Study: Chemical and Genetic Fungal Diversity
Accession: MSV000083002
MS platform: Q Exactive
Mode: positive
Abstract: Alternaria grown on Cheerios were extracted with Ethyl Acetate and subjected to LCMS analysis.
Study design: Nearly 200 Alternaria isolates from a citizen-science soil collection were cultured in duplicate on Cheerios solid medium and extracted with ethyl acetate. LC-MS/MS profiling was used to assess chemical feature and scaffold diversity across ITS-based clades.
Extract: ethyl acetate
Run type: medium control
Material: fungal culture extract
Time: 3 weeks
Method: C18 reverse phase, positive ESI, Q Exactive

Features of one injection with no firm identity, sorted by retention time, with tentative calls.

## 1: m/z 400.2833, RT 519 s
400.286	100 C25H38NO3+ (precursor)
382.274	75 C25H36NO2+ (loss of H2O)
214.107	19
203.179	21 C15H23+
201.163	78 C15H21+
200.091	91
196.096	26 C10H14NO3+
187.148	27 C14H19+
182.117	20 C10H16NO2+
168.101	23 C9H14NO2+
156.102	67 C8H14NO2+
145.101	30 C11H13+
119.085	20 C9H11+
107.085	22 C8H11+
-> Likely formula C25H37NO3 ([M+H]+, ion C25H38NO3+). Confidence 0.92.
Ranked candidates for C25H37NO3 [M+H]+: CC=C(C)C1C(C)=CC2CCCC(C)C2C1C(=O)C1=C(O)C(C(C)C)N(C)C1=O: 42%; CC=C(C)C1C(C)=CC2CCCC(C)C2C1C(O)=C1C(=O)NC(C(C)CC)C1=O (in silico): 4%; not listed: 54%

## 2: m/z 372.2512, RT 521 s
372.251	100 C23H34NO3+ (precursor)
354.242	44 C23H32NO2+ (loss of H2O)
344.257	9 C22H34NO2+ (loss of CO)
214.107	29
200.091	49
191.179	10 C14H23+
182.117	23 C10H16NO2+
175.148	9 C13H19+
173.132	23 C13H17+
161.132	14 C12H17+
156.102	33 C8H14NO2+
147.065	19
129.054	12 C6H9O3+
111.044	9 C6H7O2+
-> Likely formula C23H33NO3 ([M+H]+, ion C23H34NO3+). This scan alone may not settle the call. Confidence 0.79.

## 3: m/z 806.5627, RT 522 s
806.564	21 C44H82NNaO8P+ (precursor)
748.492	6
747.491	19 C41H73NaO8P+ (loss of C3H9N)
624.501	7
623.498	30
601.517	9
184.073	12
146.981	100 C2H5NaO4P+
109.101	5 C8H13+
95.085	10 C7H11+
86.096	43 C5H12N+
81.070	12 C6H9+
69.070	5 C5H9+
67.054	7 C5H7+
-> Likely formula C44H82NO8P ([M+Na]+, ion C44H82NNaO8P+). Class: Glycerophospholipids. Confidence 0.84.

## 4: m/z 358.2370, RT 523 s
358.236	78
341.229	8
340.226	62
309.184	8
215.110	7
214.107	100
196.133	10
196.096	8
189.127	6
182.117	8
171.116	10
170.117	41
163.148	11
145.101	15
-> Losses from the precursor: H2O to 340.226. Fragments with one fitting formula: 171.116 C13H15+, 170.117 C9H16NO2+, 163.148 C12H19+, 145.101 C11H13+.

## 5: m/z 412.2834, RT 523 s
412.283	56 C26H38NO3+ (precursor)
394.273	25 C26H36NO2+ (loss of H2O)
384.288	9 C25H38NO2+ (loss of CO)
231.174	9 C16H23O+
225.163	11 C17H21+
217.194	8 C16H25+
215.110	7
214.107	100
213.163	14 C16H21+
196.133	7 C11H18NO2+
196.096	11 C10H14NO3+
182.117	74 C10H16NO2+
170.117	18 C9H16NO2+
143.085	9 C11H11+
-> The ion is C26H38NO3+. Class: Prenol lipids. Confidence 0.99.

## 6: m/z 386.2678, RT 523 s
386.267	97 C24H36NO3+ (precursor)
369.260	11
368.257	58 C24H34NO2+ (loss of H2O)
214.107	100
199.148	9 C15H19+
196.133	25 C11H18NO2+
196.096	9 C10H14NO3+
191.179	18 C14H23+
189.163	7 C14H21+
182.117	8 C10H16NO2+
175.148	10 C13H19+
173.132	30 C13H17+
170.117	50 C9H16NO2+
95.085	7 C7H11+
-> Likely formula C24H35NO3 ([M+H]+, ion C24H36NO3+). Confidence 0.92.

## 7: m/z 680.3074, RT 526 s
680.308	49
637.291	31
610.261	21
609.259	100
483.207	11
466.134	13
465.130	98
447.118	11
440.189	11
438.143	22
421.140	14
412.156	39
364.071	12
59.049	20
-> Fragments with one fitting formula: 59.049 C3H7O+.

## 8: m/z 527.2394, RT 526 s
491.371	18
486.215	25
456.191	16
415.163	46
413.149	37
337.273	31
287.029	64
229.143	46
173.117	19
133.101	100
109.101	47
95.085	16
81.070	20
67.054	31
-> Fragments with one fitting formula: 173.117 C9H17O3+, 133.101 C10H13+, 109.101 C8H13+, 95.085 C7H11+, 81.070 C6H9+, 67.054 C5H7+.
